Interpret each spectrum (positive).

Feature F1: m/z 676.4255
Tall (above 33% of base peak)	89.0586 [C4H9O2+], 133.0847 [C6H13O3+], 177.1119, 315.2311 [C21H31O2+], 255.2119, 221.1395 [C13H19NO2+•]
Medium (8-33%)	247.2029, 144.0766, 615.3402, 102.0662, 291.2327 [C19H31O2+], 375.2487, 124.0802, 165.0892, 407.1992, 243.1494, 121.0628, 495.2552, 85.1015 [C6H13+], 232.1287, 87.0429 [C4H7O2+], 166.0903
What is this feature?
Ion formula probably C34H62NO12+. A better scan would help confirm this. Eluted at 6.1 min.

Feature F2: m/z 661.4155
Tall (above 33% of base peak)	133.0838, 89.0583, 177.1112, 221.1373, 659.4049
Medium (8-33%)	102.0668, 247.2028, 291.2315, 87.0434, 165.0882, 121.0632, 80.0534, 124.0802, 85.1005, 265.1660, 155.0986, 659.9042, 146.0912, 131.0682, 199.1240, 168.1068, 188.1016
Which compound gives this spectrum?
Fragments with one fitting formula: 146.0912 C5H12N3O2+, 87.0434 C4H7O2+, 85.1005 C6H13+. Eluted at 6.1 min.

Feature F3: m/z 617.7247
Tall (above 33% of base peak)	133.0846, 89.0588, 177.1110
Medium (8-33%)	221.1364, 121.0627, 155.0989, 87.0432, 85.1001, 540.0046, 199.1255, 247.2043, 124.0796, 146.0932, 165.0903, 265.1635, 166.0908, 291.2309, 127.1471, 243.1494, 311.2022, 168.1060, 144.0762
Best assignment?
Fragments with one fitting formula: 144.0762 C5H10N3O2+, 127.1471 C9H19+, 89.0588 C4H9O2+, 87.0432 C4H7O2+, 85.1001 C6H13+. Eluted at 6.1 min.

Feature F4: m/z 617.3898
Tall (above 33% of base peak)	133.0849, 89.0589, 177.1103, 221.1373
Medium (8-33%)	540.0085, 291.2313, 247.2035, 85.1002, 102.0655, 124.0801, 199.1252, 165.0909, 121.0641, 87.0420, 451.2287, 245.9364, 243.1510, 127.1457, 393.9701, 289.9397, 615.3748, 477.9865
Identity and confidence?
Fragments with one fitting formula: 102.0655 C3H8N3O+, 89.0589 C4H9O2+, 85.1002 C6H13+. Eluted at 6.1 min.

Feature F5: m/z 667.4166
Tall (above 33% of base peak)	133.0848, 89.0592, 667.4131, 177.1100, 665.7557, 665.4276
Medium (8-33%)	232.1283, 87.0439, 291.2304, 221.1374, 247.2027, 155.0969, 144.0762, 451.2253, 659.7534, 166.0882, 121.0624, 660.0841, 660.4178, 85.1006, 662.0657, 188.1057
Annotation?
Fragments with one fitting formula: 144.0762 C5H10N3O2+, 89.0592 C4H9O2+, 87.0439 C4H7O2+, 85.1006 C6H13+. Eluted at 6.1 min.

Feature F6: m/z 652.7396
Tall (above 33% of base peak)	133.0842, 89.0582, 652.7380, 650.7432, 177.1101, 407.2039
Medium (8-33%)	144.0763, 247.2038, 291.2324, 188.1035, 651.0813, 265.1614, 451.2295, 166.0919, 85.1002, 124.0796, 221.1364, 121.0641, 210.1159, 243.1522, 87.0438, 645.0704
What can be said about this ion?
Fragments with one fitting formula: 144.0763 C5H10N3O2+, 87.0438 C4H7O2+, 85.1002 C6H13+. Eluted at 6.1 min.

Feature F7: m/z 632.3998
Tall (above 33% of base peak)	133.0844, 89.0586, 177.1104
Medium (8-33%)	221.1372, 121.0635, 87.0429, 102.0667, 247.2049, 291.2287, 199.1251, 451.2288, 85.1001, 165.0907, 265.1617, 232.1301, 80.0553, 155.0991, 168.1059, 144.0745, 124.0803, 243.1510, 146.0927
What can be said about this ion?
Ion formula probably C32H58NO11+. A better scan would help confirm this. Eluted at 6.1 min.

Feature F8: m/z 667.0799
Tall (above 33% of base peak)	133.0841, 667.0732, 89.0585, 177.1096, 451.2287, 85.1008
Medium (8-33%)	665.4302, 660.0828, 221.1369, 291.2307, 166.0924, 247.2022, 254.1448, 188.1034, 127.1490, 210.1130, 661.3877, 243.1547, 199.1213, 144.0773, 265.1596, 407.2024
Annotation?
Fragments with one fitting formula: 85.1008 C6H13+. Eluted at 6.1 min.

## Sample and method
Source: Homo sapiens
Instrument: maXis impact HD
Extract: 90% ethanol-water
Material: stool (fecal swab)
Method: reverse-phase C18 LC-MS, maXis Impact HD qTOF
Study: American Gut Phase 1 - Metabolomics
MassIVE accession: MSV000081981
